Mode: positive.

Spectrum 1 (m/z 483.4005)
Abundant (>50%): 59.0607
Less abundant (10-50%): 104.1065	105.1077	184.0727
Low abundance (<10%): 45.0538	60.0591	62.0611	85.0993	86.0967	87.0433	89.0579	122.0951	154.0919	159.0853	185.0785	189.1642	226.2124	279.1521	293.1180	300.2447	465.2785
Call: Fragments with one fitting formula: 104.1065 C5H14NO+, 59.0607 C2H7N2+. Possible markers: 104.1065 (choline). Formula: undetermined. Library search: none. Elutes at 8.6 min.

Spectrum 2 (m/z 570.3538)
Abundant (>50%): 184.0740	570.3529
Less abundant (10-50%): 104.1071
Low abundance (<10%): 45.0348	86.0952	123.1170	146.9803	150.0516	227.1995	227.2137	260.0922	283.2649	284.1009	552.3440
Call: Probably LPC 22:5, C30H52NO7P, as [M+H]+. Elutes at 9.3 min.
Peaks:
  m/z 570.3529 precursor
  m/z 552.3440 C30H51NO6P+ (H2O lost)
  m/z 283.2649 C18H35O2+
  m/z 227.1995 C14H27O2+
  m/z 184.0740 C5H15NO4P+
  m/z 123.1170 C9H15+
  m/z 104.1071 C5H14NO+

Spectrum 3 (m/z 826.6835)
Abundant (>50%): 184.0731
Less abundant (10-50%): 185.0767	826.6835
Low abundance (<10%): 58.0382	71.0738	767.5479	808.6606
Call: Ion formula probably C47H93N3O6P+. Another ion of the same compound would help confirm this. Elutes at 9.5 min.
Peaks:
  m/z 826.6835 precursor
  m/z 184.0731 C5H15NO4P+

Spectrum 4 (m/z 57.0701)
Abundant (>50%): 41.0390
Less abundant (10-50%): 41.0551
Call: Composition C4H9+; not identified further. May be an in-source fragment. Elutes at 8.8 min.
Peaks:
  m/z 41.0390 C3H5+ (CH4 lost)

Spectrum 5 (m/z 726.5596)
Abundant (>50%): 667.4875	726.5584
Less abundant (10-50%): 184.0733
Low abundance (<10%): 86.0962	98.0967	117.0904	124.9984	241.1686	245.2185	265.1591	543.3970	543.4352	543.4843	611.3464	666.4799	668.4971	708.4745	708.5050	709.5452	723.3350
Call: Losses from the precursor: C3H9N to 667.4875. Fragments with one fitting formula: 98.0967 C6H12N+. Formula: undetermined. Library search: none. Elutes at 9.6 min.

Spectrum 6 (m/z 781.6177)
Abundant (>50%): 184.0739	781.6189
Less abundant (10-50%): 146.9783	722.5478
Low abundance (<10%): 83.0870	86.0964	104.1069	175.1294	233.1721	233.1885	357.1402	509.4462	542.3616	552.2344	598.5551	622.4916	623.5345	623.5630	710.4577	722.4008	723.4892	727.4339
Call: Probably SM 40:4;O2, C45H85N2O6P, as [M+H]+. Elutes at 8.7 min.
Peaks:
  m/z 781.6189 precursor
  m/z 722.5478 C42H77NO6P+ (C3H9N lost)
  m/z 598.5551 C40H72NO2+
  m/z 542.3616 C29H53NO6P+
  m/z 184.0739 C5H15NO4P+
  m/z 104.1069 C5H14NO+
  m/z 86.0964 C5H12N+

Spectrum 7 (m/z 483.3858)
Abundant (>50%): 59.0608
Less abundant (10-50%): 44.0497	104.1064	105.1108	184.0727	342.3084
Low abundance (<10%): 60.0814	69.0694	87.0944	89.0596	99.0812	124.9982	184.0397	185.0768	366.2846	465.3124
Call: Fragments with one fitting formula: 104.1064 C5H14NO+, 60.0814 C3H10N+, 59.0608 C2H7N2+, 44.0497 C2H6N+. Possible markers: 104.1064 (choline). Formula: undetermined. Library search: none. Elutes at 8.8 min.

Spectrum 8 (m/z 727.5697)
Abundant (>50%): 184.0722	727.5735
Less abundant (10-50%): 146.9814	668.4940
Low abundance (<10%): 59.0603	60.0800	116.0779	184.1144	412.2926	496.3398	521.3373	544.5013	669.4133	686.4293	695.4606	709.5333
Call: Fragments with one fitting formula: 60.0800 C3H10N+, 59.0603 C2H7N2+. Formula: undetermined. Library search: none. Elutes at 8.7 min.

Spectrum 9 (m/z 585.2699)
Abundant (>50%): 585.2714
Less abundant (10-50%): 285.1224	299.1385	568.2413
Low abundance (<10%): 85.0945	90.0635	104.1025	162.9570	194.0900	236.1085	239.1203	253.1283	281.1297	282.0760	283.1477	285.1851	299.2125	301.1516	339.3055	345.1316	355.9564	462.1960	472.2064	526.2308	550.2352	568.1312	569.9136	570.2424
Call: C33H37N4O6+; most likely C33H36N4O6 as [M+H]+. No structure assigned. Class: Tetrapyrroles and derivatives. Elutes at 9.0 min.
Peaks:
  m/z 585.2714 precursor
  m/z 568.2413 C33H34N3O6+ (NH3 lost)
  m/z 550.2352 C33H32N3O5+ (H2O + NH3 lost)
  m/z 526.2308 C31H32N3O5+ (C2H5NO lost)
  m/z 301.1516 C12H21N4O5+
  m/z 299.1385 C17H19N2O3+
  m/z 285.1224 C16H17N2O3+
  m/z 283.1477 C22H19+
  m/z 282.0760 C16H12NO4+
  m/z 253.1283 C11H17N4O3+
  m/z 236.1085 C16H14NO+
Ranked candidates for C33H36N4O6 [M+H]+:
  C=CC1=C(C)C(=O)NC1=Cc1[nH]c(Cc2[nH]c(C=C3NC(=O)C(C)=C3C=C)c(C)c2CCC(=O)O)c(CCC(=O)O)c1C, p=0.09
  C=Cc1c(Cc2[nH]c(C=C3NC(=O)C(C)=C3CCC(=O)O)c(C)c2C=C)[nH]c(C=C2NC(=O)C(C)=C2CCC(=O)O)c1C, p=0.04
  not listed, p=0.87

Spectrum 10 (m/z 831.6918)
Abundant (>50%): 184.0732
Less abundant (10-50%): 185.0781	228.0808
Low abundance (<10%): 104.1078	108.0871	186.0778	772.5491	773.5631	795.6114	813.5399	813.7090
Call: C47H96N2O7P+; most likely C47H95N2O7P as [M+H]+. No structure assigned. Elutes at 9.8 min.
Peaks:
  m/z 184.0732 C5H15NO4P+

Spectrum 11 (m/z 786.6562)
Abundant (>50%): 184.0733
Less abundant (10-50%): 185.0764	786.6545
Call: Probably SM 40:2;O2, C45H89N2O6P, as [M+H]+. The selected precursor is its M+1 isotope peak. Elutes at 9.4 min.

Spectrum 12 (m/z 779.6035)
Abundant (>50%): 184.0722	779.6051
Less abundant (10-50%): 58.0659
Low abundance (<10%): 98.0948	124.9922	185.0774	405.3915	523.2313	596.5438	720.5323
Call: C45H84N2O6P+; most likely C45H83N2O6P as [M+H]+. No structure assigned. Class: Sphingolipids. Elutes at 9.8 min.
Peaks:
  m/z 779.6051 precursor
  m/z 720.5323 C42H75NO6P+ (C3H9N lost)
  m/z 184.0722 C5H15NO4P+
  m/z 58.0659 C3H8N+

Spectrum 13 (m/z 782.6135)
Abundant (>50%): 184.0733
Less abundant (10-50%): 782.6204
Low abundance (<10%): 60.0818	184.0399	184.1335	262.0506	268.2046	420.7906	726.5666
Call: Ion formula probably C44H85N3O6P+. Elutes at 9.8 min.
Peaks:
  m/z 782.6204 precursor
  m/z 184.0733 C5H15NO4P+

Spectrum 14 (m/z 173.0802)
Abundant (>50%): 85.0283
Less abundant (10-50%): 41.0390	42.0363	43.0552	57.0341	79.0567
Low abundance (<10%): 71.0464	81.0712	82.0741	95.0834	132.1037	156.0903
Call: Ion formula probably C8H13O4+. This spectrum alone may not be enough to confirm it. Elutes at 9.3 min.
Peaks:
  m/z 85.0283 C4H5O2+ (C4H8O2 lost)
  m/z 57.0341 C3H5O+
  m/z 43.0552 C3H7+
  m/z 41.0390 C3H5+
Ranked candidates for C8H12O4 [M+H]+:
  (5-oxooxolan-3-yl) 2-methylpropanoate, CC(C)C(=O)OC1COC(=O)C1, p=0.08
  (5-oxooxolan-2-yl) 2-methylpropanoate, CC(C)C(=O)OC1CCC(=O)O1, p=0.03
  not listed, p=0.89

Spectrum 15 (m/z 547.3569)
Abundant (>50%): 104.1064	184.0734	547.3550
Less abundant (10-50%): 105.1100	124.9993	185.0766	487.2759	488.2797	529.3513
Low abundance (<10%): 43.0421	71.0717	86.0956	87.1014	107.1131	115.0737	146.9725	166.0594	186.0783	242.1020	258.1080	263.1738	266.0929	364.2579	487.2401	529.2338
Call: A weak lead: LPC 20:3, C28H52NO7P, [M+H]+. The selected precursor is its M+1 isotope peak. Elutes at 9.2 min.

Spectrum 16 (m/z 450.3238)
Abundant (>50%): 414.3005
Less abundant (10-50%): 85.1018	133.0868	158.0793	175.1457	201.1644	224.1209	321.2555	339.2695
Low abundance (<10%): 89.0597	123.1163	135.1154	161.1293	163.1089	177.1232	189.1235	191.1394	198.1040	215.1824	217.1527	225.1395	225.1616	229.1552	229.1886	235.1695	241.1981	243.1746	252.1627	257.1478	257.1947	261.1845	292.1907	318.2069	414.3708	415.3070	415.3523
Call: Fragments with one fitting formula: 133.0868 C6H13O3+, 89.0597 C4H9O2+, 85.1018 C6H13+. Formula: undetermined. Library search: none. Elutes at 9.7 min.

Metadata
Species: Homo sapiens
Acquired on: 6545 Q-TOF LC/MS
Gradient duration: 120 min
Dose: 10 uL injection
Project: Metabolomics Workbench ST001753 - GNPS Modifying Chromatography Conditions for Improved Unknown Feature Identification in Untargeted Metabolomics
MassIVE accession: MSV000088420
